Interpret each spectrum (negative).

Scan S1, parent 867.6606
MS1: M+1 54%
78.958/100
86.087/15
88.044/15
125.025/16
168.042/74 C4H11NO4P-
189.917/17
509.494/19
793.621/72 C46H86N2O6P- (C3H6O2 lost)
Call: Ion formula C49H92N2O8P-; adduct and structure open. Observed at 208 s. Collision energy 32.5.

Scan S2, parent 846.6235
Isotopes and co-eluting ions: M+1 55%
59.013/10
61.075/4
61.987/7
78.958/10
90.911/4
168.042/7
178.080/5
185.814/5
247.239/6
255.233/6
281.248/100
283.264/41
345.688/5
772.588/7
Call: Ion formula C46H89NO10P-; adduct and structure open. This scan alone may not settle the call. Observed at 209 s. Collision energy 32.5.

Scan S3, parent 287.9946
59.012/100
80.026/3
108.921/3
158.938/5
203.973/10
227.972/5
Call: Formula candidates: C10H8Cl2N3O3- (81% of fragment height); C8H8N3O5P2- (81% of fragment height). Observed at 232 s. Collision energy 32.5.

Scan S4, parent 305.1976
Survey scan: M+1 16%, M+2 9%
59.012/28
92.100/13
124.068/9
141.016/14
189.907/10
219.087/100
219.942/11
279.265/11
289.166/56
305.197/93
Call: Formula candidates: C16H25N4O2- (53% of fragment height). Observed at 233 s. Collision energy 32.5.

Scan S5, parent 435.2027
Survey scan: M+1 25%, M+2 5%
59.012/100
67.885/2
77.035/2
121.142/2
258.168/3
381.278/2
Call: Ion formula probably C23H31O8-. This scan alone may not settle the call. Observed at 240 s. Collision energy 32.5.

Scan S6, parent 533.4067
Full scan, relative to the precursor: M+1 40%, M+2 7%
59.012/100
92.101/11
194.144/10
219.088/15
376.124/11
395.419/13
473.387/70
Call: Formula candidates: C30H53N4O4- (62% of fragment height). Observed at 255 s. Collision energy 32.5.

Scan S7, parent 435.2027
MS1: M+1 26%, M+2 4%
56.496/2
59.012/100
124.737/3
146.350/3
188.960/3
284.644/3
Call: Ion formula probably C23H31O8-. This scan alone may not settle the call. Observed at 256 s. Collision energy 32.5.

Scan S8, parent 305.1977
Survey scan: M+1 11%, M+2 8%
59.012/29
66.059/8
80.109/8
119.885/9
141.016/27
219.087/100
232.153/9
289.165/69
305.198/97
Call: Formula candidates: C16H25N4O2- (59% of fragment height). If right, neutral C16H26N4O2, [M-H]-. Assuming C16H25N4O2-: assigned ions: 289.165 C15H21N4O2-, 219.087 C10H11N4O2-. Observed at 258 s. Collision energy 32.5.

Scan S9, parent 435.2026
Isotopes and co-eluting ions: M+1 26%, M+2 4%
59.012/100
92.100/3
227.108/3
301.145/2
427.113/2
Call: Ion formula probably C23H31O8-. This scan alone may not settle the call. Observed at 281 s. Collision energy 32.5.

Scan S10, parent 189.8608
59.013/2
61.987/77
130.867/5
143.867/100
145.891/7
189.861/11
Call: Reads as inorganic or metal-containing ion. Observed at 283 s. Collision energy 32.5.

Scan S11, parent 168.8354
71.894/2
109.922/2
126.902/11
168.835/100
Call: Reads as inorganic or metal-containing ion. Observed at 284 s. Collision energy 32.5.

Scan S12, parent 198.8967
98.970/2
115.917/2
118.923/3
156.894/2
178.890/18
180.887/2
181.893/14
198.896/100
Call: Reads as inorganic or metal-containing ion. Observed at 287 s. Collision energy 32.5.

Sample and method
Species: Homo sapiens
MS platform: Thermo Q Exactive Orbitrap
Study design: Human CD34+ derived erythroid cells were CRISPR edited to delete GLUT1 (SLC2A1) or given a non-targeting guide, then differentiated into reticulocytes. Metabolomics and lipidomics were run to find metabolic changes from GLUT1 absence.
Material: cultured CD34+-derived reticulocytes
Extract: MeOH:MeCN:H2O (5:3:2)
Method: lipidomics, negative mode
Dataset: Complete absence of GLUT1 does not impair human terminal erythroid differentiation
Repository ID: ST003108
